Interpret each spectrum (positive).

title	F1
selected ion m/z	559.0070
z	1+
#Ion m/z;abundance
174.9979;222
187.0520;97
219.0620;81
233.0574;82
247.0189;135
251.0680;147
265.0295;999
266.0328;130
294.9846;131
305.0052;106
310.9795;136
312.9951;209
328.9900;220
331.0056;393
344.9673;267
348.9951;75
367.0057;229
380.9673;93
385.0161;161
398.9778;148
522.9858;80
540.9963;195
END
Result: Formula: undetermined. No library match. Retention time: 267 s.

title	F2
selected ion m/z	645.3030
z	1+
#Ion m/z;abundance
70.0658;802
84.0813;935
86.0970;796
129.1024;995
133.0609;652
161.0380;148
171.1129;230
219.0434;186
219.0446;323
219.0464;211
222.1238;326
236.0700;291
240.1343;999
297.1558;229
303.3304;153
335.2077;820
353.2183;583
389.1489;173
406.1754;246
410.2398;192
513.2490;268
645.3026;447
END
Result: Fragments with one fitting formula: 129.1024 C6H13N2O+, 86.0970 C5H12N+, 84.0813 C5H10N+, 70.0658 C4H8N+. Commonly read as 86.0970 (leucine or isoleucine immonium), 84.0813 (lysine or pipecolate immonium), 70.0658 (proline immonium), though other structures fit. Formula candidates: C34H41N6O7+ (score 0.28, explains 93%). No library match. Retention time: 329 s.

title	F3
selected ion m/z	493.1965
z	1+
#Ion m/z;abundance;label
70.0658;46;C4H8N+
84.0449;119;C4H6NO+
84.0813;31;
86.0970;999;C5H12N+
87.1003;32;
102.0554;178;C4H8NO2+
122.0272;309;C3H8NO2S+
129.1024;46;C6H13N2O+
195.0765;40;C9H11N2O3+
197.1285;39;
213.0870;71;C9H13N2O4+
215.0485;91;
215.1391;675;C10H19N2O3+
216.1424;38;
231.0976;40;C9H15N2O5+
233.0591;657;
234.0624;43;
241.0819;160;C10H13N2O5+
243.1340;332;C11H19N2O4+
251.0696;50;
259.0924;45;C10H15N2O6+
END
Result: Ion formula probably C19H33N4O9S+. (p = 0.59). Retention time: 260 s.

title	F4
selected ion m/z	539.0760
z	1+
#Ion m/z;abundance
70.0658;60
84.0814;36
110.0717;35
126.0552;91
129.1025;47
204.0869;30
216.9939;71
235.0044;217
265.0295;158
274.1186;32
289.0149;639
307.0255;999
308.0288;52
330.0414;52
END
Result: Fragments with one fitting formula: 126.0552 C6H8NO2+, 70.0658 C4H8N+. Formula: undetermined. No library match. Retention time: 260 s.

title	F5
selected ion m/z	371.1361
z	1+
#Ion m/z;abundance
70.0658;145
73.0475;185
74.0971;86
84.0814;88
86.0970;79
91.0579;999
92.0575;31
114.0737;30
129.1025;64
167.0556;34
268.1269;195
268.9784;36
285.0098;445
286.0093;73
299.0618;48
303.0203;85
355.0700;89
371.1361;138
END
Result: Fragments with one fitting formula: 129.1025 C6H13N2O+, 86.0970 C5H12N+, 84.0814 C5H10N+, 74.0971 C4H12N+, 70.0658 C4H8N+. Formula: undetermined. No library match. Retention time: 312 s.

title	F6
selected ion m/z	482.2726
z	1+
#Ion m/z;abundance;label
70.0658;368;C4H8N+
72.0814;47;C4H10N+
84.0814;30;C5H10N+
86.0970;32;C5H12N+
112.0873;141;C5H10N3+
115.0869;188;C5H11N2O+
116.0709;402;C5H10NO2+
129.1024;41;C6H13N2O+
140.0820;38;C6H10N3O+
158.0925;47;C6H12N3O2+
183.1130;260;C9H15N2O2+
211.1079;152;C10H15N2O3+
219.0445;30;
219.0461;41;
255.1452;180;C11H19N4O3+
307.0255;44;
339.2140;60;C15H27N6O3+ (C6H9NO3 lost)
350.1824;60;C16H24N5O4+ (C5H12N2O2 lost)
367.2089;155;C16H27N6O4+ (C5H9NO2 lost)
385.2195;198;C16H29N6O5+ (C5H7NO lost)
423.2239;50;
482.2723;999;C21H36N7O6+ (precursor)
END
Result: Likely formula C21H35N7O6 ([M+H]+, ion C21H36N7O6+). This scan alone may not settle the call. (p = 0.80). Retention time: 312 s.

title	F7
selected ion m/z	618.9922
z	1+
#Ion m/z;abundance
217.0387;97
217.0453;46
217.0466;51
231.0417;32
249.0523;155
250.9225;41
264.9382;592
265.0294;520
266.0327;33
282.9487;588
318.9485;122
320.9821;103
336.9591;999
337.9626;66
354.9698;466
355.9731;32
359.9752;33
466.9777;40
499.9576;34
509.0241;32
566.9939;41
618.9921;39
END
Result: Reads as inorganic or metal-containing ion. (p = 0.80). Retention time: 263 s.

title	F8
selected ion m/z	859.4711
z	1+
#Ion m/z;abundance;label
70.0658;154;C4H8N+
84.0814;226;C5H10N+
126.0552;64;C6H8NO2+
129.1024;66;C6H13N2O+
183.1493;47;C10H19N2O+
185.0923;65;C8H13N2O3+
195.1130;50;C10H15N2O2+
217.7962;82;
217.7985;106;
217.8001;40;
217.8033;67;
217.8046;79;
217.8058;50;
282.1451;43;C13H20N3O4+
303.3292;42;
370.2813;41;C18H36N5O3+
393.1439;195;
472.1863;42;
490.1967;999;
491.1999;105;
603.2808;57;
859.4709;135;C37H67N10O11S+ (precursor)
END
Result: Ion formula probably C37H67N10O11S+. (p = 0.50). Retention time: 338 s.

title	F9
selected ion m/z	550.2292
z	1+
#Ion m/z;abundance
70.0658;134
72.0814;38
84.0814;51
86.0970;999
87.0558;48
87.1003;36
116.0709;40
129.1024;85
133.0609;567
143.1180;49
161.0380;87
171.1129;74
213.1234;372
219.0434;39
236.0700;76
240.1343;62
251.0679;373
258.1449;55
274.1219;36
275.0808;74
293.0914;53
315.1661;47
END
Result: Fragments with one fitting formula: 86.0970 C5H12N+, 84.0814 C5H10N+, 70.0658 C4H8N+. Commonly read as 86.0970 (leucine or isoleucine immonium), though other structures fit. Formula: undetermined. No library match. Retention time: 265 s.

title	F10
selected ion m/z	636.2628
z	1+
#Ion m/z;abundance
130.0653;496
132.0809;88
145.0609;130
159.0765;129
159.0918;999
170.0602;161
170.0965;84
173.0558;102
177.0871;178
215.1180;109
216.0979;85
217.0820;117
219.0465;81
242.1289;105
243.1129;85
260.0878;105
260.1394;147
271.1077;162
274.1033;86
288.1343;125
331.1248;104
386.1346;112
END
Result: Fragments with one fitting formula: 173.0558 C6H9N2O4+, 170.0965 C12H12N+, 159.0918 C10H11N2+, 159.0765 C6H11N2O3+, 145.0609 C5H9N2O3+, 132.0809 C9H10N+, 130.0653 C9H8N+. Commonly read as 159.0918 (tryptophan immonium), 130.0653 (indole methylene), though other structures fit. Formula: undetermined. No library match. Retention time: 318 s.

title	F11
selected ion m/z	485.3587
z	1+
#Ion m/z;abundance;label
70.0658;122;C4H8N+
84.0814;76;C5H10N+ tetrahydropyridinium (piperidine type)
86.0970;75;C5H12N+
102.0918;999;C5H12NO+
103.0951;36;
123.1171;86;C9H15+
128.1072;53;C7H14NO+
129.1025;66;C6H13N2O+
184.1698;61;C11H22NO+ from *C1CC(C)(C)N(CCO)C(C)(C)C1
302.1963;162;C15H28NO5+ from *OC(=O)CCC(=O)OC1CC(C)(C)N(CCO)C(C)(C)C1
485.3588;402;C26H49N2O6+ (precursor)
END
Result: Likely CC1(C)CC(OC(=O)CCC(=O)OC2CC(C)(C)N(CCO)C(C)(C)C2)CC(C)(C)N1CCO (C26H48N2O6, [M+H]+). Likely class: Piperidines. (p = 0.70). Retention time: 335 s.
Candidates for C26H48N2O6 [M+H]+, with the chance of each: CC1(C)CC(OC(=O)CCC(=O)OC2CC(C)(C)N(CCO)C(C)(C)C2)CC(C)(C)N1CCO: 0.70; CCON1C(C)(C)CC(OC(=O)CCC(=O)OC2CC(C)(C)N(OCC)C(C)(C)C2)CC1(C)C: 0.04; other: 0.26

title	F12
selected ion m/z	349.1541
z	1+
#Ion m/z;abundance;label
86.0970;366;C5H12N+
122.0272;89;C3H8NO2S+
143.1179;999;C7H15N2O+
144.1213;61;
161.0380;157;C5H9N2O2S+ (C8H16N2O3 lost)
171.1128;199;C8H15N2O2+ (C5H10N2O3S lost)
179.0485;126;C5H11N2O3S+ (C8H14N2O2 lost)
302.1169;30;
331.1433;35;
END
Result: Likely formula C13H24N4O5S ([M+H]+, ion C13H25N4O5S+). (p = 0.80). Retention time: 306 s.
Candidates for C13H24N4O5S [M+H]+, with the chance of each: CC(C)CC(NC(=O)CN)C(=O)NCC(=O)NC(CS)C(=O)O (in silico): 0.07; CCC(C)C(NC(=O)CN)C(=O)NCC(=O)NC(CS)C(=O)O (in silico): 0.06; other: 0.87

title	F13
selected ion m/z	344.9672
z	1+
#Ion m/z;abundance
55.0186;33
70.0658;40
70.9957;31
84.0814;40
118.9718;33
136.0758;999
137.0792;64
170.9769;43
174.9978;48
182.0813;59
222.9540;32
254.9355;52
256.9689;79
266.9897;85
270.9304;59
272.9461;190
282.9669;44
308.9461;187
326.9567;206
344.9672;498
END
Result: Reads as inorganic or metal-containing ion. (p = 0.80). Retention time: 267 s.

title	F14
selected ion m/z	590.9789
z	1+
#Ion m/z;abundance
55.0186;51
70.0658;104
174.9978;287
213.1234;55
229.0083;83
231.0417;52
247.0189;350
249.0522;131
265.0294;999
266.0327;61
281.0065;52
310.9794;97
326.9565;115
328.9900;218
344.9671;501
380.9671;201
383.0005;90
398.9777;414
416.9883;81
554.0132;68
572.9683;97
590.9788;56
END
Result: Fragments with one fitting formula: 70.0658 C4H8N+, 55.0186 C3H3O+. Formula: undetermined. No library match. Retention time: 263 s.

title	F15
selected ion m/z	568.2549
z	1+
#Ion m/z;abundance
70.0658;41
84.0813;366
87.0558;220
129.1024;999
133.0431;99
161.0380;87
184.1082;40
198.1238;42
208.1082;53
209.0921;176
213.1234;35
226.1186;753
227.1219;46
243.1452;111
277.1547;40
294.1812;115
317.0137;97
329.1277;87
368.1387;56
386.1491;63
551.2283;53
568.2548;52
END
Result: Fragments with one fitting formula: 87.0558 C3H7N2O+, 84.0813 C5H10N+. Commonly read as 84.0813 (lysine or pipecolate immonium), though other structures fit. Formula: undetermined. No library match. Retention time: 290 s.

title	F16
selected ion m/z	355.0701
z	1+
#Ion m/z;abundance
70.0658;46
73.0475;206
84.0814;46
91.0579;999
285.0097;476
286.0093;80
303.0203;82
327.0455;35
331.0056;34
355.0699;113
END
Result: Reads as siloxane background ion. (p = 0.95). Retention time: 280 s.

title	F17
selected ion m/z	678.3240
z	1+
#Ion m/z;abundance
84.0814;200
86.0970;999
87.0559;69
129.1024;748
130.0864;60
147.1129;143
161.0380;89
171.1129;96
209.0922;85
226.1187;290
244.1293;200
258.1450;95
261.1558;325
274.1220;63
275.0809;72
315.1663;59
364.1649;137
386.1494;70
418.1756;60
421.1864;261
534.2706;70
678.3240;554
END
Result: Fragments with one fitting formula: 147.1129 C6H15N2O2+, 129.1024 C6H13N2O+, 87.0559 C3H7N2O+, 86.0970 C5H12N+, 84.0814 C5H10N+. Commonly read as 86.0970 (leucine or isoleucine immonium), 84.0814 (lysine or pipecolate immonium), though other structures fit. Formula candidates: C34H44N7O8+ (score 0.21, explains 96%). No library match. Retention time: 294 s.

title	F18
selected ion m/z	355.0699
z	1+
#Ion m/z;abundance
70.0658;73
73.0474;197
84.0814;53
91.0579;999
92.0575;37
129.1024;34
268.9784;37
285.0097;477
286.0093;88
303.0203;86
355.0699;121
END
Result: Reads as siloxane background ion. (p = 0.95). Retention time: 346 s.

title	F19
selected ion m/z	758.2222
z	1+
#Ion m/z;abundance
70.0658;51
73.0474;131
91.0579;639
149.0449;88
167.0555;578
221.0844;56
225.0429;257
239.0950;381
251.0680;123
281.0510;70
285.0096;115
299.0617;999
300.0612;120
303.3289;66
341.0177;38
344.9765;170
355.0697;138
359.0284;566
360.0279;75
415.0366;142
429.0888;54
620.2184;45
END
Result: Reads as siloxane background ion. (p = 0.95). Retention time: 345 s.

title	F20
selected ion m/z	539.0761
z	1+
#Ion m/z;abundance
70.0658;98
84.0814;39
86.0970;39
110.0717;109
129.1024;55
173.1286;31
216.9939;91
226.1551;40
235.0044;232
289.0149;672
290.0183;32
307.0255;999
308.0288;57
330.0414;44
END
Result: Fragments with one fitting formula: 129.1024 C6H13N2O+, 110.0717 C5H8N3+, 70.0658 C4H8N+. Formula: undetermined. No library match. Retention time: 317 s.

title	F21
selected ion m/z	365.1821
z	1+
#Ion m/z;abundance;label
84.0813;43;C5H10N+
86.0970;36;
120.0810;999;C8H10N+
121.0844;66;
129.1024;49;C6H13N2O+
165.1023;354;C9H13N2O+
200.1031;125;C8H14N3O3+ (C9H11NO2 lost)
201.0871;112;C8H13N2O4+ (C9H12N2O lost)
218.1136;35;
242.0812;59;C14H12NO3+ (C3H13N3O2 lost)
259.1078;61;C14H15N2O3+ (C3H10N2O2 lost)
276.1343;62;C14H18N3O3+ (C3H7NO2 lost)
END
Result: [M+H]+ of C17H24N4O5; a weak lead is Phe-Gln-Ala, CC(NC(=O)C(CCC(N)=O)NC(=O)C(N)Cc1ccccc1)C(=O)O or something close to it. (p = 0.68). Retention time: 320 s.
Candidates for C17H24N4O5 [M+H]+, with the chance of each: Phe-Gln-Ala, CC(NC(=O)C(CCC(N)=O)NC(=O)C(N)Cc1ccccc1)C(=O)O: 0.68; other: 0.32

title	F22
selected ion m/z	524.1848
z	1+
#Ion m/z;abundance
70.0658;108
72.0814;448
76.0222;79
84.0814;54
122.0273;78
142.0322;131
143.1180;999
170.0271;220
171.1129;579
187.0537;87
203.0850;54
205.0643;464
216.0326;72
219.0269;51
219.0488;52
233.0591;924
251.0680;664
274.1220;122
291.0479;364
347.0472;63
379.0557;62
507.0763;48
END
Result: Fragments with one fitting formula: 84.0814 C5H10N+, 72.0814 C4H10N+, 70.0658 C4H8N+. Formula candidates: C27H30N3O6S+ (score 0.23, explains 97%). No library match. Retention time: 310 s.

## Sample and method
Organism: Vipera
Acquired on: Q Exactive HF
Preparation in this study: Venom samples analysed native or reduced with TCEP; top-down LC-MS/MS on Q Exactive HF.
Treatment: reduced with TCEP
Material: venom
Data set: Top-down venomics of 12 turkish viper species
Tags: Venom, Top-down proteomics, Top-down venomics
MassIVE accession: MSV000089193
